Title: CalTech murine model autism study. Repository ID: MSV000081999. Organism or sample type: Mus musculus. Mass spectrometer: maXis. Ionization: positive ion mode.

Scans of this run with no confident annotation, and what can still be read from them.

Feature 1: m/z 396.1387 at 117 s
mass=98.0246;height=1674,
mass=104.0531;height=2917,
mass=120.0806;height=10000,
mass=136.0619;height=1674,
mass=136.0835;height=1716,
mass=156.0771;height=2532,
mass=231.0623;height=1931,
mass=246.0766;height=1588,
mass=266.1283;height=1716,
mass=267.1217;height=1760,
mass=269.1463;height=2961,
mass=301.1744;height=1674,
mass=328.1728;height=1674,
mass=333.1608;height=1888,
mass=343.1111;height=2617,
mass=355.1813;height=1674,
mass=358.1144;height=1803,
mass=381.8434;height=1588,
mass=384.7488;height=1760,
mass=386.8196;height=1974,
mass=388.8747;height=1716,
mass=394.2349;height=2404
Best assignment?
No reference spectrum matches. Formula: undetermined. Small ions: 120.0806 C8H10N+, 98.0246 C4H4NO2+. Often a marker: 120.0806 (phenylalanine immonium); isomers are possible.

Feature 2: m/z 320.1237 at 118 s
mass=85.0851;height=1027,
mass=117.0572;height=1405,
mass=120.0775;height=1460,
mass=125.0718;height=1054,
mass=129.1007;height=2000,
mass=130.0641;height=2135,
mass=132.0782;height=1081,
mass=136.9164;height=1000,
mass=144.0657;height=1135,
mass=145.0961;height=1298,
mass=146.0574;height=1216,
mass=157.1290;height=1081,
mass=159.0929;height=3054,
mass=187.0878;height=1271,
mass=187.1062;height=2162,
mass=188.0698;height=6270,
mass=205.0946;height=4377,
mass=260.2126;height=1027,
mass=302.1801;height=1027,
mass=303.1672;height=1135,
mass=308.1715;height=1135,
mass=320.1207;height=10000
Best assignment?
Peaks explained: 188.0698 C11H10NO2+, 130.0641 C9H8N+. Ion C15H18N3O5+, likely [M+H]+ of C15H17N3O5; structure open.

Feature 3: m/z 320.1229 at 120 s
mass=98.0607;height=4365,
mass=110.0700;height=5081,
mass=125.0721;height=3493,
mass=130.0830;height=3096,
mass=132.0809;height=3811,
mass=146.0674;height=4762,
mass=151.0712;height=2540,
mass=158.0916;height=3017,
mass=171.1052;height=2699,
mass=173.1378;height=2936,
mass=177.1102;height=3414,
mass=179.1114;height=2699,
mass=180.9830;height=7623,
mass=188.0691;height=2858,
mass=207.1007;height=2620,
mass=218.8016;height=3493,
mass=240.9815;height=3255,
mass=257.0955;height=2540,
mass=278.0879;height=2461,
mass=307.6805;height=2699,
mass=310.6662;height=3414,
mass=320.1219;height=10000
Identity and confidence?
Ion C15H18N3O5+, likely [M+H]+ of C15H17N3O5; structure open. A better scan would help confirm this.
Possible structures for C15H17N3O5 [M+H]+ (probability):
aspartyltryptophan, NC(CC(=O)O)C(=O)NC(Cc1c[nH]c2ccccc12)C(=O)O, p=0.24
NC(CC(=O)NC(Cc1c[nH]c2ccccc12)C(=O)O)C(=O)O, p=0.11
O=C(CCC(=O)NC(Cc1c[nH]c2ccccc12)C(=O)O)NO, p=0.05
COC(=O)NCC(=O)NC(Cc1c[nH]c2ccccc12)C(=O)O, p=0.04
not listed, p=0.56

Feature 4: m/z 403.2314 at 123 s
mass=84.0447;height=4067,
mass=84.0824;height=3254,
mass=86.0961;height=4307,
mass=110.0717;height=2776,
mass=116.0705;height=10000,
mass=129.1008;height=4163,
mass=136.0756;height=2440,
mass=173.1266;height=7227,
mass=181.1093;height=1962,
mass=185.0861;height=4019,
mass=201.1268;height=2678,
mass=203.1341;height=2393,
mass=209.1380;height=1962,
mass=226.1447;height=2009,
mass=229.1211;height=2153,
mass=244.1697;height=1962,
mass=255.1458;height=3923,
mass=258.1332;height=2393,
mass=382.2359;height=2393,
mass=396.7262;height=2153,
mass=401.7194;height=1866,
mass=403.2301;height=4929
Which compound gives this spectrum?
Tentative composition C16H31N6O6+. This spectrum alone may not be enough to confirm it.

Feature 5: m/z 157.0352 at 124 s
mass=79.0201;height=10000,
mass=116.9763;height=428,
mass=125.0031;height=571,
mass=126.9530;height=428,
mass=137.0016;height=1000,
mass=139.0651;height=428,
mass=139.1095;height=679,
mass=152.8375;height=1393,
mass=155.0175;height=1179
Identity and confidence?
Tentative composition C4H13O2S2+. A better scan would help confirm this.

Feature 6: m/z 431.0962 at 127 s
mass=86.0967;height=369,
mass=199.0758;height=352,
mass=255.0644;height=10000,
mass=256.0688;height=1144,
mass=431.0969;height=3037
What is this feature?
Ion C21H19O10+, likely [M+H]+ of C21H18O10; structure open.

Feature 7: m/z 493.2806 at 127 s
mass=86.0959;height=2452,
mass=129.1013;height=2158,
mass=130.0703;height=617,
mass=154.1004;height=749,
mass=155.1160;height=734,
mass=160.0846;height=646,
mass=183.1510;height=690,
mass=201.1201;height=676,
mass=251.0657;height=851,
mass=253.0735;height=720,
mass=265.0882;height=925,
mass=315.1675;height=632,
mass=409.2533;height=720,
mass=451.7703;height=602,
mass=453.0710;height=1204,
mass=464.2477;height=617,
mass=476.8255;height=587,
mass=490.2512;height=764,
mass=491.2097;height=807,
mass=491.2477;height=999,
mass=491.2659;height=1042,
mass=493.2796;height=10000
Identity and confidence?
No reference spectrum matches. Formula: undetermined. Small ions: 86.0959 C5H12N+. Often a marker: 86.0959 (leucine or isoleucine immonium); isomers are possible.

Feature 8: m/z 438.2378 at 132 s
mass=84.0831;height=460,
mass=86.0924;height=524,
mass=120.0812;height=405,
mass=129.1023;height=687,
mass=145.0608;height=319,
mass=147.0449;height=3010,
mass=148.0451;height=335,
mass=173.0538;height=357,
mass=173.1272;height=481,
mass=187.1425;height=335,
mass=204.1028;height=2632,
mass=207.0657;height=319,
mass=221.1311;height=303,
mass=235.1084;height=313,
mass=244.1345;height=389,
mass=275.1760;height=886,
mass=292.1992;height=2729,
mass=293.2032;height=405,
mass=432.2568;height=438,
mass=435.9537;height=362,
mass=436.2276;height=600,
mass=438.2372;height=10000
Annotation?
Main product ions: 292.1992 C16H26N3O2+, 147.0449 C9H7O2+. Tentatively Dicoumaroyl Spermidine, O=C(C=Cc1ccc(O)cc1)NCCCCNCCCNC(=O)C=Cc1ccc(O)cc1 (C25H31N3O4, [M+H]+).
Possible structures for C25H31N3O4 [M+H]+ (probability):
Dicoumaroyl Spermidine, O=C(C=Cc1ccc(O)cc1)NCCCCNCCCNC(=O)C=Cc1ccc(O)cc1, p=0.54
O=C1CC(c2ccc(O)cc2)NCCCN(C(=O)C=Cc2ccc(O)cc2)CCCCN1, p=0.14
not listed, p=0.32

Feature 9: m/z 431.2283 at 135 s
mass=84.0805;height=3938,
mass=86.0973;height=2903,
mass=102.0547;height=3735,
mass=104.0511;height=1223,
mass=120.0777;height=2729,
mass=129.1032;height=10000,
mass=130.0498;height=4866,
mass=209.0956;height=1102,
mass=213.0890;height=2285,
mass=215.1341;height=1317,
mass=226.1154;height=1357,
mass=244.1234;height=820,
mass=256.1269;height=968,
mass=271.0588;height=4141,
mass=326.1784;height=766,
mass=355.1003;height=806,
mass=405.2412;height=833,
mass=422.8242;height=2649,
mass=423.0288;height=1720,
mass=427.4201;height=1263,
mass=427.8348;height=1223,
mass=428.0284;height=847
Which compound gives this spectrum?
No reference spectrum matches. Formula: undetermined. Small ions: 130.0498 C5H8NO3+, 129.1032 C6H13N2O+, 102.0547 C4H8NO2+, 86.0973 C5H12N+, 84.0805 C5H10N+. Often a marker: 86.0973 (leucine or isoleucine immonium), 84.0805 (lysine or pipecolate immonium); isomers are possible.

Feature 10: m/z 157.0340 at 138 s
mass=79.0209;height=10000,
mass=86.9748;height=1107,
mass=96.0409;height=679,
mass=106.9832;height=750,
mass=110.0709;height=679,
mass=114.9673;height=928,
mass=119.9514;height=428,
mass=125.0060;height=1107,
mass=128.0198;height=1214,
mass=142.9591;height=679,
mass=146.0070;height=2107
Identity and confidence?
The ion is C4H13O2S2+. A better scan would help confirm this.

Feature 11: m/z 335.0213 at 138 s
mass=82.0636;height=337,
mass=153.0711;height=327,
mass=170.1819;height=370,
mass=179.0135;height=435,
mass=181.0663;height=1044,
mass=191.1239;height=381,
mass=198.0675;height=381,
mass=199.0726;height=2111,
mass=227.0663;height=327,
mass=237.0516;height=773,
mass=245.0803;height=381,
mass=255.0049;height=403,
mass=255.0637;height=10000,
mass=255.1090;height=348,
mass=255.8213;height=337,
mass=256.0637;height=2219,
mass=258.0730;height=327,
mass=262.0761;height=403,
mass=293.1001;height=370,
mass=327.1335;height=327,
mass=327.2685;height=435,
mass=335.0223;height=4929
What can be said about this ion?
Tentative composition C15H11O7S+.

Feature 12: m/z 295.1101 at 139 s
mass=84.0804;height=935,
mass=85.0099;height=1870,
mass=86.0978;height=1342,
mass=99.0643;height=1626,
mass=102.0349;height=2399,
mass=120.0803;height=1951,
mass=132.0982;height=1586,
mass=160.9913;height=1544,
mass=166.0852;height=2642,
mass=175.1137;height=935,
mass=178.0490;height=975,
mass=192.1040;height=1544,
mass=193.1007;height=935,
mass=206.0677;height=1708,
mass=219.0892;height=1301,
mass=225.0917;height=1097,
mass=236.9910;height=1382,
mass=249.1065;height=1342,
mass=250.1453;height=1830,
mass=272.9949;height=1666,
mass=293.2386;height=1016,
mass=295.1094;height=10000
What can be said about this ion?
The ion is C14H19N2O3S+. A better scan would help confirm this.

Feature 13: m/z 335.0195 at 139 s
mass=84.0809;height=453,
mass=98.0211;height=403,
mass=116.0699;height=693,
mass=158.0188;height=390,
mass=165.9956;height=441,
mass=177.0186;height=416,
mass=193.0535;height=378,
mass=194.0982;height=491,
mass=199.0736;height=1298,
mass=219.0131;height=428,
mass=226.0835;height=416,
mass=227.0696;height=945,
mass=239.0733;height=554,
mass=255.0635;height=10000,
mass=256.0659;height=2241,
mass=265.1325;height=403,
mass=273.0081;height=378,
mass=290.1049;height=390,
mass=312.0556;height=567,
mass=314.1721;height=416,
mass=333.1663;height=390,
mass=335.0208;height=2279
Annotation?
Ion C15H11O7S+, likely [M+H]+ of C15H10O7S; structure open. A better scan would help confirm this.
Possible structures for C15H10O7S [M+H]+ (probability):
Daidzein 4'-sulfate, O=c1c(-c2ccc(OS(=O)(=O)O)cc2)coc2cc(O)ccc12, p=0.15
[3-(4-hydroxyphenyl)-4-oxochromen-7-yl] hydrogen sulfate, O=c1c(-c2ccc(O)cc2)coc2cc(OS(=O)(=O)O)ccc12, p=0.05
not listed, p=0.80

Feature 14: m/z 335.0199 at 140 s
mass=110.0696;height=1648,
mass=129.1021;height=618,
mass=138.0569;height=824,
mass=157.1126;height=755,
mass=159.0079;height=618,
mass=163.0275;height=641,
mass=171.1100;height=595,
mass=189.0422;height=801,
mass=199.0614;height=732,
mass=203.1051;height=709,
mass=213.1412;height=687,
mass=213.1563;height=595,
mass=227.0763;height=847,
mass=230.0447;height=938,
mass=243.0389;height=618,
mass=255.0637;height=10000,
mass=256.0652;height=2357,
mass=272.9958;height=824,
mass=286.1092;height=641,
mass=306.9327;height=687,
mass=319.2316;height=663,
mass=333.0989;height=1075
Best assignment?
Tentative composition C15H11O7S+. A better scan would help confirm this.
Possible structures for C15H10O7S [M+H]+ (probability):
Daidzein 4'-sulfate, O=c1c(-c2ccc(OS(=O)(=O)O)cc2)coc2cc(O)ccc12, p=0.15
[3-(4-hydroxyphenyl)-4-oxochromen-7-yl] hydrogen sulfate, O=c1c(-c2ccc(O)cc2)coc2cc(OS(=O)(=O)O)ccc12, p=0.04
(5-hydroxy-4-oxo-2-phenylchromen-7-yl) hydrogen sulfate, O=c1cc(-c2ccccc2)oc2cc(OS(=O)(=O)O)cc(O)c12, p=0.04
not listed, p=0.77

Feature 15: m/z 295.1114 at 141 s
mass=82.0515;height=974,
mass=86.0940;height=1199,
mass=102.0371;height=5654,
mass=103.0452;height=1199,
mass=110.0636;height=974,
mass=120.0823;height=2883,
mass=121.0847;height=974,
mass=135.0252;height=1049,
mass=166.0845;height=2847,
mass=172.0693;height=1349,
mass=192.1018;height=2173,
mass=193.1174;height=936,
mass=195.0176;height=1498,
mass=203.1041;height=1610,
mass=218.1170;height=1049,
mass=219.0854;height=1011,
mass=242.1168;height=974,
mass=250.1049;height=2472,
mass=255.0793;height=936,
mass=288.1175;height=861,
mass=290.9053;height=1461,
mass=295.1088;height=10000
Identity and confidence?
Tentative composition C14H19N2O3S+. A better scan would help confirm this.

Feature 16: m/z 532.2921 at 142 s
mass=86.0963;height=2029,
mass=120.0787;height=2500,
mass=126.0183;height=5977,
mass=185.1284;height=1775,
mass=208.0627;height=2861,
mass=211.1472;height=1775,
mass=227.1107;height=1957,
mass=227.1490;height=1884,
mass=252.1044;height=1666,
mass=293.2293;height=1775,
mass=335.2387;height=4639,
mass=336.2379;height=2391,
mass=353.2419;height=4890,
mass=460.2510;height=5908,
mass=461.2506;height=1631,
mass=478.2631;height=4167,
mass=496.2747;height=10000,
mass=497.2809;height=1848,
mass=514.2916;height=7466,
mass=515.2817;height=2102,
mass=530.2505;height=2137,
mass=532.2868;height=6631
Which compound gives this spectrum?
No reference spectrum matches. Formula: undetermined. Precursor loses 3 H2O to 478.2631. Small ions: 126.0183 C5H4NO3+, 86.0963 C5H12N+. Often a marker: 86.0963 (leucine or isoleucine immonium); isomers are possible.

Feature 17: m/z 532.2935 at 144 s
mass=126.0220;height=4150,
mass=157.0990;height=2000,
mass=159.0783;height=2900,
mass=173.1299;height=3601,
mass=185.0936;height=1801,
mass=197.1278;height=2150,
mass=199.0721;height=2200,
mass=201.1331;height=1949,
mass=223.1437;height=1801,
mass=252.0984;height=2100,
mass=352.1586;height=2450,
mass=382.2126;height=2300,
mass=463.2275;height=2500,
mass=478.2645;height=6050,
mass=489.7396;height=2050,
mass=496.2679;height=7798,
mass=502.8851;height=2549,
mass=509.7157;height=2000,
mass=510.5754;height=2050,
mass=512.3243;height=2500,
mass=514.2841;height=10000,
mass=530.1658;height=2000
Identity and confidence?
Tentative composition C26H46NO8S+. A better scan would help confirm this.

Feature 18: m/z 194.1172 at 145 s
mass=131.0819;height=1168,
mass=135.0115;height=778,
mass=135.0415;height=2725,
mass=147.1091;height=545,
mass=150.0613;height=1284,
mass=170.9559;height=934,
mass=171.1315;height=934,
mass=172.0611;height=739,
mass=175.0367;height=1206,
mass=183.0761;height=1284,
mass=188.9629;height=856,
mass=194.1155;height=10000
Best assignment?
Tentative composition C11H16NO2+. A better scan would help confirm this.

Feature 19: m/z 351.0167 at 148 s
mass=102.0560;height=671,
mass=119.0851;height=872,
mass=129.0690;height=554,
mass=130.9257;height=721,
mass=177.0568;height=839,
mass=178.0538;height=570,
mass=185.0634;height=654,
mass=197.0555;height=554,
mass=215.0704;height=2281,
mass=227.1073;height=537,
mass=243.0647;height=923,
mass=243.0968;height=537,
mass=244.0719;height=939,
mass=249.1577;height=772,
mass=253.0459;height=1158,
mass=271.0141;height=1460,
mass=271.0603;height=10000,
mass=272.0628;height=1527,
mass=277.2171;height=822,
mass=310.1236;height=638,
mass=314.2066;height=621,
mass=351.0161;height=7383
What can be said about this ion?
Ion C15H11O8S+, likely [M+H]+ of C15H10O8S; structure open.

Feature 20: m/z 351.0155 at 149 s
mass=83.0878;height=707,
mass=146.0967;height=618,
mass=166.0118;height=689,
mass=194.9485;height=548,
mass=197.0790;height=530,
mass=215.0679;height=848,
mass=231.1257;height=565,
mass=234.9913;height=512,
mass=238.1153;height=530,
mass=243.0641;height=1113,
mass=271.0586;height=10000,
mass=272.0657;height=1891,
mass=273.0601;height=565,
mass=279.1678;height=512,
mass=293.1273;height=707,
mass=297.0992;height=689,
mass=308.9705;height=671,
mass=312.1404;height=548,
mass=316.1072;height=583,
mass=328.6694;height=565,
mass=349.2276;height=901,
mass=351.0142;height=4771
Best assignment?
Fragment formulas: 271.0586 C15H11O5+, 243.0641 C14H11O4+, 234.9913 C7H7O7S+. Ion C15H11O8S+, likely [M+H]+ of C15H10O8S; structure open.

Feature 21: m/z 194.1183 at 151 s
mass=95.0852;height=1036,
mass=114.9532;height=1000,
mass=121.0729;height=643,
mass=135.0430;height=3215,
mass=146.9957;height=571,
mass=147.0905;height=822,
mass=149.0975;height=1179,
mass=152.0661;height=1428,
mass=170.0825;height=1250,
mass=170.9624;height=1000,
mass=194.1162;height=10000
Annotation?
Peaks explained: 135.0430 C8H7O2+, 95.0852 C7H11+. Tentative composition C11H16NO2+.

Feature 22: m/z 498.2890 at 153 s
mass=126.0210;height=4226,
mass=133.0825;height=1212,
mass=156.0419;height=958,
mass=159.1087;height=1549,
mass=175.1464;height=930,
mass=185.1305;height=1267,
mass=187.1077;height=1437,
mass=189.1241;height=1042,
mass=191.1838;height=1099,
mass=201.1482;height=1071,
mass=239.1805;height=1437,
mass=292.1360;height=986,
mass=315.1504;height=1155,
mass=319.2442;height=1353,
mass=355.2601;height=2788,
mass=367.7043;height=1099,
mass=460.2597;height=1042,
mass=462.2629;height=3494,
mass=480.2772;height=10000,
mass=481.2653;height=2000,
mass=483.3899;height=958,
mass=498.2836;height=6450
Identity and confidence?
Fragments: 480.2772 C26H42NO5S+, 462.2629 C26H40NO4S+, 355.2601 C24H35O2+, 126.0210 C2H8NO3S+. Tentative composition C26H44NO6S+.
